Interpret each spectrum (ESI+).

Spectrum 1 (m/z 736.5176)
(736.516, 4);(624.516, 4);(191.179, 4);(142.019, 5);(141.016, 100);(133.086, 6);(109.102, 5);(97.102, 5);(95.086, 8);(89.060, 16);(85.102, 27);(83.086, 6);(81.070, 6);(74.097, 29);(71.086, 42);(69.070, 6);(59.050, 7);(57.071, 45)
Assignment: Fragments with one fitting formula: 109.102 C8H13+, 95.086 C7H11+, 89.060 C4H9O2+, 85.102 C6H13+, 83.086 C6H11+. Possible markers: 89.060 (polyethylene glycol unit). No confident formula. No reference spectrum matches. RT 11.3 min.

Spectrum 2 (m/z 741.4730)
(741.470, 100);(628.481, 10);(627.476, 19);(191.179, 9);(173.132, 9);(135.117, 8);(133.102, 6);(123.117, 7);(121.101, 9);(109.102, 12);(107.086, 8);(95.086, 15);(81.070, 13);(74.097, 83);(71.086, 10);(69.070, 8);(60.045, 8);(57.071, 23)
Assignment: Fragments with one fitting formula: 109.102 C8H13+, 107.086 C8H11+, 95.086 C7H11+, 81.070 C6H9+. No confident formula. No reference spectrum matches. RT 11.3 min.

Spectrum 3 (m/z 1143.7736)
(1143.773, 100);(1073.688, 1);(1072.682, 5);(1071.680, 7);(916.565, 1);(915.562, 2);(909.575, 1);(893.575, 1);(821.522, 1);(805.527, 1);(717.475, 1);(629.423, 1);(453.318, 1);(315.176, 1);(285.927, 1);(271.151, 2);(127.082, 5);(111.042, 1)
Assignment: No confident formula. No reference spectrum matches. RT 11.3 min.

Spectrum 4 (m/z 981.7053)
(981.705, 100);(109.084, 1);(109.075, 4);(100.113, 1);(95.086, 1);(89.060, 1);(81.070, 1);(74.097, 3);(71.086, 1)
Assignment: Fragments with one fitting formula: 100.113 C6H14N+, 95.086 C7H11+, 89.060 C4H9O2+. No confident formula. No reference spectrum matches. RT 11.3 min.

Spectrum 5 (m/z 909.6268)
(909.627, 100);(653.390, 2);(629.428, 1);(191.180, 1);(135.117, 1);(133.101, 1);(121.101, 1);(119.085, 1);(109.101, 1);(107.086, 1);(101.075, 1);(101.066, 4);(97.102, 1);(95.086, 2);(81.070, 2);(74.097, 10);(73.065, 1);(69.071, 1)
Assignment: Fragments with one fitting formula: 119.085 C9H11+, 109.101 C8H13+, 107.086 C8H11+, 97.102 C7H13+, 95.086 C7H11+, 81.070 C6H9+, 73.065 C4H9O+. No confident formula. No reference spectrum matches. RT 11.3 min.

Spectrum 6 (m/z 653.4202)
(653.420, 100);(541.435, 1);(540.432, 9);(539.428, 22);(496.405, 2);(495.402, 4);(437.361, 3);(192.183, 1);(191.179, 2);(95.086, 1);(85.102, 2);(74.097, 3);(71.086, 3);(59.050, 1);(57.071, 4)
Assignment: Fragments with one fitting formula: 85.102 C6H13+, 74.097 C4H12N+. No confident formula. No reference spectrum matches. RT 11.3 min.

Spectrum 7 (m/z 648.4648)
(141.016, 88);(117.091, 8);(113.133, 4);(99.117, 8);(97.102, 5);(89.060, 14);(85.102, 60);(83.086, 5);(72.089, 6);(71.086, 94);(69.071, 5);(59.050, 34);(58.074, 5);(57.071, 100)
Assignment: Fragments with one fitting formula: 117.091 C6H13O2+, 99.117 C7H15+, 97.102 C7H13+, 89.060 C4H9O2+, 85.102 C6H13+. No confident formula. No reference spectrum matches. RT 11.3 min.

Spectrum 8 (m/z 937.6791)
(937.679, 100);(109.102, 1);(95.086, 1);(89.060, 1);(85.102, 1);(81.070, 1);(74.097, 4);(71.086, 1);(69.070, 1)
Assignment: Likely formula C48H98O15 ([M+Na]+, ion C48H98NaO15+). Another ion of the same compound would help confirm this. Confidence 0.78. RT 11.4 min.
Peak assignments: 937.679 C48H98NaO15+ (precursor); 109.102 C8H13+; 95.086 C7H11+; 89.060 C4H9O2+; 85.102 C6H13+; 81.070 C6H9+; 71.086 C5H11+; 69.070 C5H9+

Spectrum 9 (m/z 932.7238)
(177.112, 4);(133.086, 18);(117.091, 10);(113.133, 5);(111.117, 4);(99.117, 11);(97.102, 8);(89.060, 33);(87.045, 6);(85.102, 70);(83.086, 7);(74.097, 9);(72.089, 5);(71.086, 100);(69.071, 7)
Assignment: Likely formula C48H98O15 ([M+NH4]+, ion C48H102NO15+). Class: Organooxygen compounds. Confidence 0.82. RT 11.4 min.
Peak assignments: 177.112 C8H17O4+; 117.091 C6H13O2+; 113.133 C8H17+; 111.117 C8H15+; 99.117 C7H15+; 97.102 C7H13+; 89.060 C4H9O2+; 87.045 C4H7O2+; 85.102 C6H13+; 83.086 C6H11+; 71.086 C5H11+; 69.071 C5H9+
Ranked candidates for C48H98O15 [M+NH4]+: 13% CCCCCCCCCCCCCCOCC(C)OCC(C)OCC(C)OCC(C)OCC(C)OCC(C)OCCOCCOCCOCCOCCOCCOCCOCCO (in silico); 87% none of these

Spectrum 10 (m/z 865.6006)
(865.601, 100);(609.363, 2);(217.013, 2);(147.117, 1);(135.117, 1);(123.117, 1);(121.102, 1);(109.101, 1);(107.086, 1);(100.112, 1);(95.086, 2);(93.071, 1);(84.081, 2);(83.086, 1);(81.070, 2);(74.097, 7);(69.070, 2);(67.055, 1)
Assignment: Fragments with one fitting formula: 109.101 C8H13+, 107.086 C8H11+, 100.112 C6H14N+, 95.086 C7H11+, 84.081 C5H10N+, 83.086 C6H11+, 81.070 C6H9+, 74.097 C4H12N+. Possible markers: 84.081 (lysine or pipecolate immonium). No confident formula. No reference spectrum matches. RT 11.4 min.

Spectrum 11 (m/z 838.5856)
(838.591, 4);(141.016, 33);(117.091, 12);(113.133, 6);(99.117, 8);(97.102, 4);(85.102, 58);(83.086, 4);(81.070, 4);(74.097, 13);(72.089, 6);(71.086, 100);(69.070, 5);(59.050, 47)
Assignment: Fragments with one fitting formula: 117.091 C6H13O2+, 113.133 C8H17+, 99.117 C7H15+, 85.102 C6H13+. No confident formula. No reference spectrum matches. RT 11.4 min.

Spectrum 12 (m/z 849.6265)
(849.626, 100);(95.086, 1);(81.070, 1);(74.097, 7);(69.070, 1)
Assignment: Composition C44H90NaO13+; not identified further. Another ion of the same compound would help confirm this. RT 11.4 min.

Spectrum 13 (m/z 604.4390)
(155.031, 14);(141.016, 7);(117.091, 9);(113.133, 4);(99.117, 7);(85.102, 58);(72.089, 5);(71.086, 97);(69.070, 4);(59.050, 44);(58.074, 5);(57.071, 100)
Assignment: Fragments with one fitting formula: 117.091 C6H13O2+, 99.117 C7H15+, 85.102 C6H13+, 71.086 C5H11+. No confident formula. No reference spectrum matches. RT 11.4 min.

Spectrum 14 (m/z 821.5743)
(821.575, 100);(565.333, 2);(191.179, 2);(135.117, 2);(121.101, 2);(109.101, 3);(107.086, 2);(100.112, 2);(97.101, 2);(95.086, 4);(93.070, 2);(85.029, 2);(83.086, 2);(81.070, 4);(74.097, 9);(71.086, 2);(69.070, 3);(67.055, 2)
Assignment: Likely formula C42H86O12 ([M+K]+, ion C42H86KO12+). Another ion of the same compound would help confirm this. Confidence 0.83. RT 11.4 min.
Peak assignments: 821.575 C42H86KO12+ (precursor); 191.179 C14H23+; 109.101 C8H13+; 107.086 C8H11+; 97.101 C7H13+; 95.086 C7H11+; 93.070 C7H9+; 85.029 C4H5O2+; 83.086 C6H11+; 81.070 C6H9+; 71.086 C5H11+; 69.070 C5H9+; 67.055 C5H7+

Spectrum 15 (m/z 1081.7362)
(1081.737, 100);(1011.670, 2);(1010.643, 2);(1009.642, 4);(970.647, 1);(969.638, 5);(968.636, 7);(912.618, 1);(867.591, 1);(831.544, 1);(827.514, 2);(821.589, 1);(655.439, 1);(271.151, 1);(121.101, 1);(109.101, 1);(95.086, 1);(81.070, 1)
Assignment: Fragments with one fitting formula: 109.101 C8H13+, 95.086 C7H11+, 81.070 C6H9+. No confident formula. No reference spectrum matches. RT 11.4 min.

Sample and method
Source given for the study: environmental samples
Mass spectrometer: Q Exactive HF
Preparation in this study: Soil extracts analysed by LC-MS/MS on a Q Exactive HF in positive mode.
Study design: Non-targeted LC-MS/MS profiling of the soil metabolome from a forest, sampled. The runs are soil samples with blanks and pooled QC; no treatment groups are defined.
Material: forest soil
Method: positive mode LC-MS/MS, Q Exactive HF
Setting: forest
Project: Tuebingen Forest Soil Meta-Metabolome
Keywords: Soil, Meta-Metabolome
